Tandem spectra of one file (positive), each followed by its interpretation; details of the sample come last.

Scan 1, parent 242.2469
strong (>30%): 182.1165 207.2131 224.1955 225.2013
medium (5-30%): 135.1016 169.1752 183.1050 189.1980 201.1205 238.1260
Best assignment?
Tentative composition C15H32NO+. Some main peaks are unassigned, so the spectrum may be mixed. Observed at 19.9 min.

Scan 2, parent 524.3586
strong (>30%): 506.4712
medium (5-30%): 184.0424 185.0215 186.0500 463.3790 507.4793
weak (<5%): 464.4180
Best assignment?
Tentative composition C26H53NO7P+. The selected precursor is its M+2 isotope peak. Observed at 19.9 min.

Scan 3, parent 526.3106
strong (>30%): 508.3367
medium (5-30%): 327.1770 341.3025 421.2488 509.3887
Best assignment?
Tentative composition C24H49NO9P+. A better scan would help confirm this. Some main peaks are unassigned, so the spectrum may be mixed. Observed at 20.0 min.

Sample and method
Sample origin: Homo sapiens
Acquired on: LTQ Orbitrap Velos
Material: Calu-3 2B4 cells
Time: 3 hours
Method: lipidomics, positive mode
Treatment: MERS-CoV delta4b mutant infection
Dataset: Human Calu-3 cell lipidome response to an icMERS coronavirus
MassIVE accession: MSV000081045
